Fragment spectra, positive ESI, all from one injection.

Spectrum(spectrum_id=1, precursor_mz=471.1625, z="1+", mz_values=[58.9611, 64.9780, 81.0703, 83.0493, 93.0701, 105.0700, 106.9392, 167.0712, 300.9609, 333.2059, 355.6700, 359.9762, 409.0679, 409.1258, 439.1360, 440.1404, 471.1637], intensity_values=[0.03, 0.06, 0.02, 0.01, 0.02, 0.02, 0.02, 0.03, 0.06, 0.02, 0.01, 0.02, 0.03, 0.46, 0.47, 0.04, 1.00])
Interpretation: Losses from the precursor: CH4O to 439.1360. Likely formula C23H28O9 ([M+Na]+, ion C23H28NaO9+). This scan alone may not settle the call. Confidence 0.75. Retention time: 5.9 min. Collision energy 40.

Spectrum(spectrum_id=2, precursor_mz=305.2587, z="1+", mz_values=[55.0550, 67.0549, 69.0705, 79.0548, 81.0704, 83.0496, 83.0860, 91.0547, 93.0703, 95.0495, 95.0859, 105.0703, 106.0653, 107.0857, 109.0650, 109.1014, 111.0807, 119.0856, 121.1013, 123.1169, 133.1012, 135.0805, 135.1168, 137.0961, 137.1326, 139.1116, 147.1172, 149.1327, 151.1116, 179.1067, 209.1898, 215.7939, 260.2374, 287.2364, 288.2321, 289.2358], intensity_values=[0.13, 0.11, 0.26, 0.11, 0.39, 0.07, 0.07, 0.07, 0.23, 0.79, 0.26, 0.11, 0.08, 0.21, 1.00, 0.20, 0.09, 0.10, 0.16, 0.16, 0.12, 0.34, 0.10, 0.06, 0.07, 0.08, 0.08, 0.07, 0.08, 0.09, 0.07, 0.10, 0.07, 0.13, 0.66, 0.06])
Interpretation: Losses from the precursor: NH3 to 288.2321. Fragments with one fitting formula: 109.1014 C8H13+, 109.0650 C7H9O+, 107.0857 C8H11+, 95.0859 C7H11+, 95.0495 C6H7O+, 93.0703 C7H9+, 81.0704 C6H9+, 69.0705 C5H9+. Ranked ion formulas (unconfirmed): C19H33N2O+, score 0.95. The first would be C19H32N2O as [M+H]+. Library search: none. The spectrum may be mixed. Retention time: 5.9 min. Collision energy 40.

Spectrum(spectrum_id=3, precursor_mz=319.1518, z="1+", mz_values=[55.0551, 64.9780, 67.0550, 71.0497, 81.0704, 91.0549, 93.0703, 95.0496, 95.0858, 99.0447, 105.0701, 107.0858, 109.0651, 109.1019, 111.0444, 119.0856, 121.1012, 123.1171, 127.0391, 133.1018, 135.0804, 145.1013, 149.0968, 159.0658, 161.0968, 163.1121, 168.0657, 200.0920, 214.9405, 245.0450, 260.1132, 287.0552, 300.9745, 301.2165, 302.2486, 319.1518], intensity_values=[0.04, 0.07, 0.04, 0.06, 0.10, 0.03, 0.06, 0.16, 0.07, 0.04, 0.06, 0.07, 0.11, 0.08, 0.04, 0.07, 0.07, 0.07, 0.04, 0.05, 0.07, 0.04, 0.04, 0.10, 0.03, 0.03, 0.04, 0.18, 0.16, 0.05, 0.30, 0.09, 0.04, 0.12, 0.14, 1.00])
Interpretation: Best ion formula, uncertain: C16H24NaO5+. This ion alone may not settle the call. Confidence 0.76. The spectrum may be mixed. Retention time: 5.9 min. Collision energy 40.

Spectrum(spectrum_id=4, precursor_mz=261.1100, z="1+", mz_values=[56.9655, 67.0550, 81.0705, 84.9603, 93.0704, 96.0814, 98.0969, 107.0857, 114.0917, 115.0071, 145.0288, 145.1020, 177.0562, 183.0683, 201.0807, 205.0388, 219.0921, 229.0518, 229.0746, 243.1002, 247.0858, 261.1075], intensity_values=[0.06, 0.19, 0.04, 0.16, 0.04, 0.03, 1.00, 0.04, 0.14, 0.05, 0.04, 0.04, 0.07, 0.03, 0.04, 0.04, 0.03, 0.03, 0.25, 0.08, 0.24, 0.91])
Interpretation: Fragments with one fitting formula: 114.0917 C6H12NO+, 98.0969 C6H12N+, 67.0550 C5H7+. Formula: undetermined. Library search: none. The spectrum may be mixed. Retention time: 5.9 min. Collision energy 40.

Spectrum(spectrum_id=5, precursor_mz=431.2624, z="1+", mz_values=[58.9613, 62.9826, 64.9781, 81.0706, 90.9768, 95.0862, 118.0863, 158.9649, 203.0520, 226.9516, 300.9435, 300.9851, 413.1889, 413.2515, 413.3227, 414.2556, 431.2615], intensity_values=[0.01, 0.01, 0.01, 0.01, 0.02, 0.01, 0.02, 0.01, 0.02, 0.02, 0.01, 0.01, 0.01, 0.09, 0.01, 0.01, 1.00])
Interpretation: Best ion formula, uncertain: C20H40NaO8+. This ion alone may not settle the call. Retention time: 5.9 min. Collision energy 40.

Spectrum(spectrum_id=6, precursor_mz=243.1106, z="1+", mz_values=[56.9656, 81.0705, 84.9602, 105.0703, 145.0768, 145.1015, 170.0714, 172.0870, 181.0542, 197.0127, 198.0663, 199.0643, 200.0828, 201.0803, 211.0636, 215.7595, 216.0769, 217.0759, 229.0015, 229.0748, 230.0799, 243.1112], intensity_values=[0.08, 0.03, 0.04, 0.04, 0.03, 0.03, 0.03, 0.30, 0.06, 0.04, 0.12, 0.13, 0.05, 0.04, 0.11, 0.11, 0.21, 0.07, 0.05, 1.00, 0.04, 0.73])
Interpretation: Best ion formula, uncertain: C12H16N2NaO2+. This ion alone may not settle the call. The spectrum may be mixed. Retention time: 5.9 min. Collision energy 40.

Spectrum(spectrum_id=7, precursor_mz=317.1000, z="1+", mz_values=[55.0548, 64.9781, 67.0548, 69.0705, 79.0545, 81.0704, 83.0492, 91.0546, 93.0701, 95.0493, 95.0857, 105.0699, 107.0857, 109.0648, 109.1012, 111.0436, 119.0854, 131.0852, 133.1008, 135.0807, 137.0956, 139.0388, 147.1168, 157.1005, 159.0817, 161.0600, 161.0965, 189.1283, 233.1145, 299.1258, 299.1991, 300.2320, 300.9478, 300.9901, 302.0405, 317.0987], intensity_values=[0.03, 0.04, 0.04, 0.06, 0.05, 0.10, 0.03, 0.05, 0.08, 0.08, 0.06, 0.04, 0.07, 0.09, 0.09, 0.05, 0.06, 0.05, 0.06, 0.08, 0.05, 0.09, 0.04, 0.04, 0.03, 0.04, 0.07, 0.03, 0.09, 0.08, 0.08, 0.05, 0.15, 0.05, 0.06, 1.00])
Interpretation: Likely formula C15H18O6 ([M+Na]+, ion C15H18NaO6+). Confidence 0.82. The spectrum may be mixed. Retention time: 5.9 min. Collision energy 40.
Structure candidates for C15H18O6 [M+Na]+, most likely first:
  Tutin, C=C(C)C1C2OC(=O)C1C1(O)C3OC3C3(CO3)C1(C)C2O, p=14%
  Corianin, C=C(C)C1C2OC(=O)C1C1(O)C3OC3C3(O)COC2C31C, p=5%
  other, p=81%

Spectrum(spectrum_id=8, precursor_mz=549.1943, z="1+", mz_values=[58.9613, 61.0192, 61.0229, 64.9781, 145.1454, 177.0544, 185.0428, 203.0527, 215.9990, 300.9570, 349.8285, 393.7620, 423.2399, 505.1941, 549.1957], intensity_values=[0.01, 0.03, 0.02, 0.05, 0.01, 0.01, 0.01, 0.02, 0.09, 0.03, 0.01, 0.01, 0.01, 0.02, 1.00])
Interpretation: Best ion formula, uncertain: C25H34NaO12+. This scan alone may not settle the call. Retention time: 5.9 min. Collision energy 40.

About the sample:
Species: Triticum aestivum
Mass spectrometer: Thermo Q Exactive HF-X Orbitrap
Run details: extract: 80% methanol; method: positive polarity, C18; material: grain; strain: Zhengmai 7698; sample source: wheat grains; cultivar: ZM7698
Project: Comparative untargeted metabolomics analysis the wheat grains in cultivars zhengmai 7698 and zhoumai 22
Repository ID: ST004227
